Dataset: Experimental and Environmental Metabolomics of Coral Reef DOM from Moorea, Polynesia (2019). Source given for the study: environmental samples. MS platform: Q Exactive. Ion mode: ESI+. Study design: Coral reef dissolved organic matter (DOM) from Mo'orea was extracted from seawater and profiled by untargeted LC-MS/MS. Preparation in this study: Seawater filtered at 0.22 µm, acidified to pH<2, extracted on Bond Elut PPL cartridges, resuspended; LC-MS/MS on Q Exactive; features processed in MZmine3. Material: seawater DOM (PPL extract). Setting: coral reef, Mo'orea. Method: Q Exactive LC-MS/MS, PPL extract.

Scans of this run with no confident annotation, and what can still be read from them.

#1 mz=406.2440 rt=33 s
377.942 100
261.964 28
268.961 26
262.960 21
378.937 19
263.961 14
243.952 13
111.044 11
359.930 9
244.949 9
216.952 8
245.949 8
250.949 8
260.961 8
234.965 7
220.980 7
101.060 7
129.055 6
Small ions: 111.044 C6H7O2+, 101.060 C5H9O2+.

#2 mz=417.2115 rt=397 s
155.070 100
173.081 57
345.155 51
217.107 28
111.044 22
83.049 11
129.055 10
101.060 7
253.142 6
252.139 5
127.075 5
C20H33O9+; most likely C20H32O9 as [M+H]+. No structure assigned. Confidence 0.71.
Peak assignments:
  83.049: C5H7O+
  101.060: C5H9O2+
  111.044: C6H7O2+
  127.075: C7H11O2+
  155.070: C8H11O3+
  173.081: C8H13O4+
  217.107: C10H17O5+
  345.155: C16H25O8+
Possible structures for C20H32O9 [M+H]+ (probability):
  0.12 O=C1CCCCC(=O)OCCOCCOC(=O)CCCCC(=O)OCCCCO1 (in silico)
  0.03 CC1CCOC(=O)CCCCC(=O)OCCOCCOC(=O)CCCCC(=O)O1 (in silico)
  0.85 none of these

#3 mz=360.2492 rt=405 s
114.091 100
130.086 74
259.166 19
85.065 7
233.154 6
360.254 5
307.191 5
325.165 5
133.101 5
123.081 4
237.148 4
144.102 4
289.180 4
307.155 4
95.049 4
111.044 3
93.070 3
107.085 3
Candidate ion formulas, none certain: C17H34N3O5+ (score 0.42, explains 82%). Small ions: 130.086 C6H12NO2+, 114.091 C6H12NO+, 85.065 C5H9O+.

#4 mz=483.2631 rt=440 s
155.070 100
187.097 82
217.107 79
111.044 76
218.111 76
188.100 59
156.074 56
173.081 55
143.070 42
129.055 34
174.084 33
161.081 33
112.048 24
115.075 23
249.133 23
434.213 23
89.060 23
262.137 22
Small ions: 173.081 C8H13O4+, 161.081 C7H13O4+, 155.070 C8H11O3+, 143.070 C7H11O3+, 115.075 C6H11O2+, 111.044 C6H7O2+, 89.060 C4H9O2+. Commonly read as 89.060 (polyethylene glycol unit), though other structures fit.

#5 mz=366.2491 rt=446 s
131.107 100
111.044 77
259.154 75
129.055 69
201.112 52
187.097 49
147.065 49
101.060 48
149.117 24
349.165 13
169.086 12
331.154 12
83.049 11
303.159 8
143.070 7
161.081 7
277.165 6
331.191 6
Best ion formula, uncertain: C17H36NO7+. Confidence 0.54.
Peak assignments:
  83.049: C5H7O+
  101.060: C5H9O2+
  111.044: C6H7O2+
  131.107: C7H15O2+
  143.070: C7H11O3+
  149.117: C7H17O3+
  161.081: C7H13O4+
  169.086: C9H13O3+
  187.097: C9H15O4+
  201.112: C10H17O4+
  277.165: C13H25O6+

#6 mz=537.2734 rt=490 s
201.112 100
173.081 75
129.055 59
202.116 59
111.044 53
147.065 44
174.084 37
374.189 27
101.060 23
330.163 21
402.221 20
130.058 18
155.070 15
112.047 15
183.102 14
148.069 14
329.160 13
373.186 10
C24H42NO12+; most likely C24H38O12 as [M+NH4]+. No structure assigned. Likely class: Carboxylic acids and derivatives. What was isolated is the M+1 isotope of that ion. Confidence 0.93.

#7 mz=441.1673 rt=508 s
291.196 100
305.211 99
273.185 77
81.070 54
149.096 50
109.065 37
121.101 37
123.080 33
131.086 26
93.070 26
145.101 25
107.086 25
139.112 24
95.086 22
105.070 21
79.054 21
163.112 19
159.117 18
Best ion formula, uncertain: C23H30KO6+. Confidence 0.86.
Peak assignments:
  79.054: C6H7+
  81.070: C6H9+
  93.070: C7H9+
  95.086: C7H11+
  105.070: C8H9+
  107.086: C8H11+
  109.065: C7H9O+
  121.101: C9H13+
  123.080: C8H11O+
  131.086: C10H11+
  139.112: C9H15O+
  145.101: C11H13+
  149.096: C10H13O+
  159.117: C12H15+
  163.112: C11H15O+
  273.185: C18H25O2+
  291.196: C18H27O3+
  305.211: C19H29O3+

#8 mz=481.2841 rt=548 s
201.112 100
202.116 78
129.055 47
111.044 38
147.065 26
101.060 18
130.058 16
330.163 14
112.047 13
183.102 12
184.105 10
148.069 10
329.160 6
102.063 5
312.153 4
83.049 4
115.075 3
Tentatively O=C(CCCCC(=O)OCCCCOC(=O)CCC(=O)OCCCCO)OCCCCO or a related isomer (C22H38O10, [M+NH4]+). What was isolated is the M+1 isotope of that ion. Confidence 0.51.

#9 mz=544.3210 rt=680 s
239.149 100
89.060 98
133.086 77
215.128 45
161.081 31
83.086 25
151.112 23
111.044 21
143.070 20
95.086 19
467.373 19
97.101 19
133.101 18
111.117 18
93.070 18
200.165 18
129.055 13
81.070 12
Small ions: 161.081 C7H13O4+, 151.112 C10H15O+, 143.070 C7H11O3+, 133.101 C10H13+, 133.086 C6H13O3+, 111.117 C8H15+, 111.044 C6H7O2+, 97.101 C7H13+, 95.086 C7H11+, 93.070 C7H9+, 89.060 C4H9O2+, 83.086 C6H11+, 81.070 C6H9+. Commonly read as 133.086 (polyethylene glycol unit), 89.060 (polyethylene glycol unit), though other structures fit.

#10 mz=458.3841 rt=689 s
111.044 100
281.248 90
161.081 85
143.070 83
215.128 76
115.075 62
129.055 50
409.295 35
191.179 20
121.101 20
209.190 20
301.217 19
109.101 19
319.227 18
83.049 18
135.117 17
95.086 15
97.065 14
Best ion formula, uncertain: C26H52NO5+. Confidence 0.54.
Peak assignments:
  83.049: C5H7O+
  95.086: C7H11+
  97.065: C6H9O+
  109.101: C8H13+
  111.044: C6H7O2+
  115.075: C6H11O2+
  121.101: C9H13+
  135.117: C10H15+
  143.070: C7H11O3+
  161.081: C7H13O4+
  191.179: C14H23+
  209.190: C14H25O+
  215.128: C11H19O4+
  281.248: C18H33O2+

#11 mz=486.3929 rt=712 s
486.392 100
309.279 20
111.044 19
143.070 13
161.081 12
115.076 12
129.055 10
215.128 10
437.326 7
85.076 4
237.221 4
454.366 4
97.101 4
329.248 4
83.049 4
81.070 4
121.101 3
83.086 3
C29H53NNaO3+; most likely C29H53NO3 as [M+Na]+. No structure assigned. This ion alone may not settle the call. Confidence 0.76.
Peak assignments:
  81.070: C6H9+
  83.049: C5H7O+
  83.086: C6H11+
  97.101: C7H13+
  111.044: C6H7O2+
  115.076: C6H11O2+
  121.101: C9H13+
  143.070: C7H11O3+
  215.128: C12H18NNaO+•
  237.221: C16H29O+
  309.279: C20H37O2+
  454.366: C28H49NNaO2+
  486.392: precursor

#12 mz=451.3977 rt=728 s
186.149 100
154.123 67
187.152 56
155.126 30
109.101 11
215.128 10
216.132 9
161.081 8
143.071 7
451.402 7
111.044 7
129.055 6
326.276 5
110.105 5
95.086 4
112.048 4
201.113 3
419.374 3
C28H52NO3+; most likely C28H51NO3 as [M+H]+. No structure assigned. What was isolated is the M+1 isotope of that ion. Confidence 0.93.

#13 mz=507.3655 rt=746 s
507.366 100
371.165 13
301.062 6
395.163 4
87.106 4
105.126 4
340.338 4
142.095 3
Ion formula C28H52NaO6+; adduct and structure open. This ion alone may not settle the call.

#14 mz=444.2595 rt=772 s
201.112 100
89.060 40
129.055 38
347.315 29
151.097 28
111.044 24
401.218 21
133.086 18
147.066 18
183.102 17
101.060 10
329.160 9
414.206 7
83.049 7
Candidate ion formulas, none certain: C22H38NO8+ (score 0.85, explains 88%). The first would be C22H34O8 as [M+NH4]+. Under C22H38NO8+: main product ions: 401.218 C20H33O8+, 329.160 C16H25O7+, 201.112 C10H17O4+, 183.102 C10H15O3+, 151.097 C6H15O4+, 133.086 C6H13O3+, 111.044 C6H7O2+, 101.060 C5H9O2+, 89.060 C4H9O2+, 83.049 C5H7O+.
